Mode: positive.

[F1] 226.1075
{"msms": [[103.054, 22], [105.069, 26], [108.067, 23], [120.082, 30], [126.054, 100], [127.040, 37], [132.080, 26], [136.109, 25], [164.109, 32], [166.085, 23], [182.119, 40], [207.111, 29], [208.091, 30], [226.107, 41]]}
Ion formula probably C11H16NO4+. (p = 0.57). Observed at 47 s.
Peak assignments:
  103.054: C8H7+
  105.069: C8H9+
  108.067: C3H10NO3+
  120.082: C8H10N+
  126.054: C6H8NO2+
  127.040: C6H7O3+ (loss of C5H9NO)
  132.080: C9H10N+ (loss of C2H6O4)
  164.109: C10H14NO+ (loss of CH2O3)
  166.085: C9H12NO2+ (loss of C2H4O2)
  182.119: C10H16NO2+ (loss of CO2)
  226.107: C11H16NO4+ precursor

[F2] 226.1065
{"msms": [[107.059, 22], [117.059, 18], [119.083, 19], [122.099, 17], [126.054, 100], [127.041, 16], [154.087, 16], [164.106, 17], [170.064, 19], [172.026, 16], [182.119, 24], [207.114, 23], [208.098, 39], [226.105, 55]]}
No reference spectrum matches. Formula candidates: C11H16NO4+ (63% of fragment height). If right, neutral C11H15NO4, [M+H]+. Under C11H16NO4+: peaks explained: 208.098 C11H14NO3+, 182.119 C10H16NO2+, 164.106 C10H14NO+, 154.087 C8H12NO2+, 127.041 C6H7O3+, 126.054 C6H8NO2+. Observed at 50 s.

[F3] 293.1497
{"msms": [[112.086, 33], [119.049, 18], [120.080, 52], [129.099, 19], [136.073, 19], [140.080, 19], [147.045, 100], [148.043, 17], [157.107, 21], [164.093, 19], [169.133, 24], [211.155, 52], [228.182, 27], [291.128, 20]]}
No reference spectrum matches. No formula scored well. Observed at 70 s.

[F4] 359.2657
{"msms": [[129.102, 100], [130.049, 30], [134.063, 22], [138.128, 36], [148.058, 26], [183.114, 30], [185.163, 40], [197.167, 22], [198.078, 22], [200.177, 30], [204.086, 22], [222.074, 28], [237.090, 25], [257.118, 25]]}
Ion formula probably C17H35N4O4+. This scan alone may not settle the call. (p = 0.77). Observed at 42 s.
Peak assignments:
  129.102: C6H13N2O+
  138.128: C9H16N+
  183.114: C9H15N2O2+
  185.163: C10H21N2O+
  197.167: C11H21N2O+
  200.177: C10H22N3O+
Chance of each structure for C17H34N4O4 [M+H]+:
  Lys-Val-Leu, CC(C)CC(NC(=O)C(NC(=O)C(N)CCCCN)C(C)C)C(=O)O (0.19)
  Val-Lys-Leu, CC(C)CC(NC(=O)C(CCCCN)NC(=O)C(N)C(C)C)C(=O)O (0.08)
  Lys-Val-Ile, CCC(C)C(NC(=O)C(NC(=O)C(N)CCCCN)C(C)C)C(=O)O (0.07)
  Val-Lys-Ile, CCC(C)C(NC(=O)C(CCCCN)NC(=O)C(N)C(C)C)C(=O)O (0.03)
  something else (0.63)

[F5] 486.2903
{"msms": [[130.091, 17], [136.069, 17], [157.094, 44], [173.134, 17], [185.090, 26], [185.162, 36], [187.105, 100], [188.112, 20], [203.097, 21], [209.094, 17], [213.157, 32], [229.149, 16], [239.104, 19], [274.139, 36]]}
Likely formula C22H39N5O7 ([M+H]+, ion C22H40N5O7+). Class: Polypeptides. This scan alone may not settle the call. (p = 0.82). Observed at 133 s.
Peak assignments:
  173.134: C13H17+
  239.104: C11H15N2O4+
Chance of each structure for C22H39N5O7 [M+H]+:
  CC(C)CC(NC(=O)C(N)C(C)C)C(=O)NC(CO)C(=O)N1CCCC1C(=O)NC(C)C(=O)O (0.28)
  CCC(C)C(NC(=O)C(N)C(C)C)C(=O)NC(CO)C(=O)N1CCCC1C(=O)NC(C)C(=O)O (in silico) (0.04)
  something else (0.68)

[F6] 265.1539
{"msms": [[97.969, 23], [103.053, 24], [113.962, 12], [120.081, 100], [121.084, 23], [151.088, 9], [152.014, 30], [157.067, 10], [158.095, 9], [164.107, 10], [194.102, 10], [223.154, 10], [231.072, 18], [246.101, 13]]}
Tentatively Phenylalanylvaline, CC(C)C(NC(=O)C(N)Cc1ccccc1)C(=O)O or a related isomer (C14H20N2O3, [M+H]+). Observed at 94 s.

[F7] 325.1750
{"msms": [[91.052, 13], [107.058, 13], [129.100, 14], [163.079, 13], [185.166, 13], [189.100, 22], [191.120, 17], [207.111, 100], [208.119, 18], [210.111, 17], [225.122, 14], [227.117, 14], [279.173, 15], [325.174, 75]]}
Ion formula probably C16H25N2O5+. This scan alone may not settle the call. (p = 0.56). Observed at 124 s.
Peak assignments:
  91.052: C2H7N2O2+
  185.166: C10H21N2O+
  208.119: C8H18NO5+
  210.111: C11H16NO3+
  225.122: C11H17N2O3+
  227.117: C14H15N2O+ (loss of C2H10O4)
  279.173: C15H23N2O3+ (loss of CH2O2)
  325.174: C16H25N2O5+ precursor

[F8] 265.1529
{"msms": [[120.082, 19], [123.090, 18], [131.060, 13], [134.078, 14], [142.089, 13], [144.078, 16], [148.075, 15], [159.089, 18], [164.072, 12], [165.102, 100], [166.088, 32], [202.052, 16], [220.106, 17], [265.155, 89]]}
Ion formula probably C14H21N2O3+. This scan alone may not settle the call. (p = 0.65). Observed at 51 s.
Peak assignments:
  120.082: C8H10N+
  131.060: C8H7N2+
  148.075: C9H10NO+
  164.072: C9H10NO2+
  165.102: C9H13N2O+
  166.088: C9H12NO2+ (loss of C5H9NO)
  265.155: C14H21N2O3+ precursor

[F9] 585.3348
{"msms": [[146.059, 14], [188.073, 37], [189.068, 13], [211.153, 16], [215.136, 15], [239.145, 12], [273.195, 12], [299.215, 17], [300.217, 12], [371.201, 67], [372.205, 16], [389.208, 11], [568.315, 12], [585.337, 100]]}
Likely formula C25H44N8O8 ([M+H]+, ion C25H45N8O8+). This scan alone may not settle the call. (p = 0.77). Observed at 71 s.
Peak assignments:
  188.073: C11H10NO2+
  568.315: C25H42N7O8+ (loss of NH3)
  585.337: C25H45N8O8+ precursor
Chance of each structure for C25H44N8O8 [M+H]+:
  CC(C)C(NC(=O)C1CCCN1C(=O)C(CC(=O)O)NC(=O)C(NC(=O)C(N)CCCNC(=N)N)C(C)C)C(=O)O (in silico) (0.12)
  something else (0.88)

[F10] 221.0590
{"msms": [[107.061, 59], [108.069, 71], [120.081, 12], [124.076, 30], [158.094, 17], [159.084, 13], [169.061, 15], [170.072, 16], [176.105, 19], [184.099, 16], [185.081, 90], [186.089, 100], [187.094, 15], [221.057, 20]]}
Ion formula probably C10H10ClN4+. (p = 0.50). Observed at 42 s.
Peak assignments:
  107.061: C6H7N2+
  120.081: C8H10N+
  170.072: C10H8N3+ (loss of H2ClN)
  185.081: C10H9N4+ (loss of HCl)
  221.057: C10H10ClN4+ precursor

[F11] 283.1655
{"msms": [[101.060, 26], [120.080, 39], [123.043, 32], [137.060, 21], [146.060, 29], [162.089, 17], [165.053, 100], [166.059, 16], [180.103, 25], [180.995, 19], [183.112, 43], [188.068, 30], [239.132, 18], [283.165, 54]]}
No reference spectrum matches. Formula candidates: C14H23N2O4+ (66% of fragment height). Observed at 68 s.

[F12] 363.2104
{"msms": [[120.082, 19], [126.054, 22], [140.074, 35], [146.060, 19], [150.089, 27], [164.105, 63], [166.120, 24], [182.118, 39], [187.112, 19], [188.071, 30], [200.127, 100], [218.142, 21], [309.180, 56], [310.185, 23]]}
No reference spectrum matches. No formula scored well. Precursor loses 3 H2O to 309.180. Observed at 59 s.

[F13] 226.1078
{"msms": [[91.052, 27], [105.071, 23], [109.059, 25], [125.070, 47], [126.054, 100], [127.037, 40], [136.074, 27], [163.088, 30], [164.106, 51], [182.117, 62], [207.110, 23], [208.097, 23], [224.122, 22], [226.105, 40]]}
Ion formula probably C11H16NO4+. Some main peaks are unassigned, so the spectrum may be mixed. Observed at 44 s.

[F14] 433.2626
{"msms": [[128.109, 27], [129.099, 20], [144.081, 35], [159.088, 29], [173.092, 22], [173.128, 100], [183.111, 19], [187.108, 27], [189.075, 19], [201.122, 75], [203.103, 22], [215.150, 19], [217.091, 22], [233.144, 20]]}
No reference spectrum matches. No formula scored well. Fragments with one fitting formula: 144.081 C10H10N+, 128.109 C7H14NO+. Observed at 95 s.

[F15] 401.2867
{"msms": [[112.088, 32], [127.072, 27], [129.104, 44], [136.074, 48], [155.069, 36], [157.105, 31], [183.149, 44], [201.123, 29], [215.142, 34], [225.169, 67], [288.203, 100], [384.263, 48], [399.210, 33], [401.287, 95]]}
Likely formula C18H36N6O4 ([M+H]+, ion C18H37N6O4+). This scan alone may not settle the call. (p = 0.77). Observed at 140 s.
Peak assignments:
  129.104: C6H13N2O+
  183.149: C10H19N2O+
  201.123: C9H17N2O3+
  288.203: C12H26N5O3+
  384.263: C18H34N5O4+ (loss of NH3)
  401.287: C18H37N6O4+ precursor

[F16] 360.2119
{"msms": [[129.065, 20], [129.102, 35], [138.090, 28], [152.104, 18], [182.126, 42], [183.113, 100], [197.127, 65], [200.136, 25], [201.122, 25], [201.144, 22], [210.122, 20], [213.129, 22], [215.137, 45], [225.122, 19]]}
Likely formula C16H29N3O6 ([M+H]+, ion C16H30N3O6+). This scan alone may not settle the call. (p = 0.83). Observed at 137 s.
Peak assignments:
  129.065: C5H9N2O2+
  129.102: C6H13N2O+
  152.104: C4H14N3O3+
  183.113: C9H15N2O2+
  197.127: C10H17N2O2+
  201.122: C9H17N2O3+
  213.129: C15H17O+
  225.122: C11H17N2O3+

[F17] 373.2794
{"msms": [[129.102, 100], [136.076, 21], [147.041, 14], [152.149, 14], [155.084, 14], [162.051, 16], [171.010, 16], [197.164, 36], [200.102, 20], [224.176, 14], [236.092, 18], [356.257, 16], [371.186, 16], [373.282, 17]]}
Likely formula C18H36N4O4 ([M+H]+, ion C18H37N4O4+). This scan alone may not settle the call. (p = 0.82). Observed at 127 s.
Peak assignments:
  129.102: C6H13N2O+
  136.076: C8H10NO+
  147.041: C4H7N2O4+
  162.051: C4H8N3O4+
  197.164: C11H21N2O+
  200.102: C8H14N3O3+
  224.176: C12H22N3O+
  356.257: C18H34N3O4+ (loss of NH3)
  373.282: C18H37N4O4+ precursor
Chance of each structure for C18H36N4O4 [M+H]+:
  Lys-Leu-Leu, CC(C)CC(NC(=O)C(CC(C)C)NC(=O)C(N)CCCCN)C(=O)O (0.19)
  Lys-Ile-Leu, CCC(C)C(NC(=O)C(N)CCCCN)C(=O)NC(CC(C)C)C(=O)O (0.07)
  Lys-Leu-Ile, CCC(C)C(NC(=O)C(CC(C)C)NC(=O)C(N)CCCCN)C(=O)O (0.03)
  something else (0.71)

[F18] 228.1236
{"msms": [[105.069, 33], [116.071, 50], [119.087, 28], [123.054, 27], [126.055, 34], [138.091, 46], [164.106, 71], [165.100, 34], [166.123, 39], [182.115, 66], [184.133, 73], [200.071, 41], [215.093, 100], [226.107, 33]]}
Ion formula probably C11H18NO4+. (p = 0.53). Observed at 45 s.
Peak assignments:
  105.069: C8H9+
  116.071: C5H10NO2+
  119.087: C9H11+
  126.055: C6H8NO2+
  138.091: C8H12NO+ (loss of C3H6O3)
  164.106: C10H14NO+ (loss of CH2O2 + H2O)
  166.123: C10H16NO+ (loss of CH2O3)
  184.133: C10H18NO2+ (loss of CO2)

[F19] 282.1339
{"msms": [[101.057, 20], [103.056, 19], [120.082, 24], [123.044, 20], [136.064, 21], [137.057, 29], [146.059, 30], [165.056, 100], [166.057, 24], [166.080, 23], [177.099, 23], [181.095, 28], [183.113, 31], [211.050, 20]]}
Ion formula probably C14H20NO5+. (p = 0.55). Observed at 65 s.
Peak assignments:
  103.056: C8H7+
  120.082: C8H10N+
  123.044: C7H7O2+
  146.059: C9H8NO+
  165.056: C9H9O3+

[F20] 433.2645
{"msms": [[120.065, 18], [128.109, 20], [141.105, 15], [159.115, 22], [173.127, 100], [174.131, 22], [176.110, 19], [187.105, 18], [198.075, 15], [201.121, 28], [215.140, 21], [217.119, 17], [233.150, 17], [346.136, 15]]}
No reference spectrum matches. No formula scored well. Fragments with one fitting formula: 120.065 C4H10NO3+. Observed at 104 s.

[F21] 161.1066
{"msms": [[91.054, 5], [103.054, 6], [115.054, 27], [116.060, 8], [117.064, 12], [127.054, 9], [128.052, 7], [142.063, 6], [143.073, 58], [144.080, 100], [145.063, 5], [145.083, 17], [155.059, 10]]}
Likely Tryptamine, NCCc1c[nH]c2ccccc12 (C10H12N2, [M+H]+). Class: Indoles and derivatives. (p = 0.83). Observed at 78 s.
Peak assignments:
  91.054: C7H7+ (loss of C3H6N2)
  103.054: C8H7+ (loss of C2H6N2)
  115.054: C9H7+ (loss of CH6N2)
  144.080: C10H10N+ (loss of NH3)
Chance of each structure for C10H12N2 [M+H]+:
  Tryptamine, NCCc1c[nH]c2ccccc12 (0.83)
  something else (0.17)

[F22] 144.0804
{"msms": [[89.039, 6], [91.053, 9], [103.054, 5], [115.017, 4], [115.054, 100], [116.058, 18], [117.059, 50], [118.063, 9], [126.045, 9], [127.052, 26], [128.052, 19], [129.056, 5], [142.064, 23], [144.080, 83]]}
Composition C10H10N+; not identified further. Observed at 79 s.

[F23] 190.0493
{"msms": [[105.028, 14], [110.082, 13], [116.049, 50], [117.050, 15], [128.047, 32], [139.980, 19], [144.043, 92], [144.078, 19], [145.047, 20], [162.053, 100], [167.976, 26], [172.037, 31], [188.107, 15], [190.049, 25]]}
Composition C10H8NO3+; not identified further. Observed at 90 s.

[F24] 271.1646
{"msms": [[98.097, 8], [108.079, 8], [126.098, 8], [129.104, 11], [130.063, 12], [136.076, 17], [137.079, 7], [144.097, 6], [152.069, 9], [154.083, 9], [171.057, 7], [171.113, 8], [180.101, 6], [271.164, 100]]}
Ion formula probably C13H23N2O4+. This scan alone may not settle the call. (p = 0.73). Observed at 135 s.
Peak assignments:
  98.097: C6H12N+
  129.104: C6H13N2O+
  136.076: C8H10NO+
  152.069: C8H10NO2+
  171.113: C8H15N2O2+
  180.101: C10H14NO2+ (loss of C3H9NO2)
  271.164: C13H23N2O4+ precursor

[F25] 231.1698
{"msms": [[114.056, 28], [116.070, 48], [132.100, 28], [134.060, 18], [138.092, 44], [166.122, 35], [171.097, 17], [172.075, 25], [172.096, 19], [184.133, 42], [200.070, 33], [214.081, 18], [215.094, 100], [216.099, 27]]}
Ion formula probably C11H23N2O3+. This scan alone may not settle the call. Some main peaks are unassigned, so the spectrum may be mixed. Observed at 47 s.

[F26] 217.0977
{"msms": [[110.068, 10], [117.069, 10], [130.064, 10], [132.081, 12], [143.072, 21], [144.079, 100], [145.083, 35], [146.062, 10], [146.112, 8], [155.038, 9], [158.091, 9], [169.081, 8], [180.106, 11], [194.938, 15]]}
Ion formula probably C12H13N2O2+. Class: Indoles and derivatives. (p = 0.84). Observed at 114 s.
Peak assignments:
  117.069: C9H9+
  130.064: C9H8N+ (loss of C3H5NO2)
  132.081: C9H10N+ (loss of C3H3NO2)
  144.079: C10H10N+ (loss of C2H3NO2)
  146.062: C9H8NO+ (loss of C3H5NO)

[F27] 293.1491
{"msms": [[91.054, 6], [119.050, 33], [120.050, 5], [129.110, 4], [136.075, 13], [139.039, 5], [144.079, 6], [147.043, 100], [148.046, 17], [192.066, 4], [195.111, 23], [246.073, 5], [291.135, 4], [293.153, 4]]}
Likely formula C15H20N2O4 ([M+H]+, ion C15H21N2O4+). (p = 0.80). Observed at 140 s.
Peak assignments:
  91.054: C7H7+
  119.050: C8H7O+
  136.075: C8H10NO+
  139.039: C7H7O3+
  144.079: C10H10N+
  147.043: C9H7O2+
  192.066: C10H10NO3+
  293.153: C15H21N2O4+ precursor
Chance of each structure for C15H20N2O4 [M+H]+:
  NCCCCC(NC(=O)C=Cc1ccc(O)cc1)C(=O)O (in silico) (0.11)
  something else (0.89)

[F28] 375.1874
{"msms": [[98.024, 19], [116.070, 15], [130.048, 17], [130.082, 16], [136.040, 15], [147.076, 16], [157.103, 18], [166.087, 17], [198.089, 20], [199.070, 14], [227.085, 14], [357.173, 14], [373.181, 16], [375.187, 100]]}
Likely formula C15H26N4O7 ([M+H]+, ion C15H27N4O7+). This scan alone may not settle the call. (p = 0.88). Observed at 49 s.
Peak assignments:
  98.024: C4H4NO2+
  116.070: C5H10NO2+
  136.040: C7H6NO2+
  147.076: C5H11N2O3+
  157.103: C12H13+
  166.087: C9H12NO2+
  198.089: C8H12N3O3+
  199.070: C8H11N2O4+
  227.085: C6H15N2O7+
  357.173: C15H25N4O6+ (loss of H2O)
Chance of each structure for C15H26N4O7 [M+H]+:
  Asn-Glu-Leu, CC(C)CC(NC(=O)C(CCC(=O)O)NC(=O)C(N)CC(N)=O)C(=O)O (0.11)
  Asn-Glu-Ile, CCC(C)C(NC(=O)C(CCC(=O)O)NC(=O)C(N)CC(N)=O)C(=O)O (0.07)
  something else (0.82)

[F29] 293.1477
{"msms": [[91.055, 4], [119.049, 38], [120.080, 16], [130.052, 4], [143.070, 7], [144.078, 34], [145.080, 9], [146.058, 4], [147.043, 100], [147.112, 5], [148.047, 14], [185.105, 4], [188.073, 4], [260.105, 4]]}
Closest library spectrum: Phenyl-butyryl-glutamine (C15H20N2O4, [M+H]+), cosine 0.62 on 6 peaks; too weak to name it. No formula scored well. Fragments with one fitting formula: 147.112 C6H15N2O2+. Observed at 117 s.

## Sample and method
Organisms in the study include: Homo sapiens, Rattus norvegicus
Mass spectrometer: maXis
Preparation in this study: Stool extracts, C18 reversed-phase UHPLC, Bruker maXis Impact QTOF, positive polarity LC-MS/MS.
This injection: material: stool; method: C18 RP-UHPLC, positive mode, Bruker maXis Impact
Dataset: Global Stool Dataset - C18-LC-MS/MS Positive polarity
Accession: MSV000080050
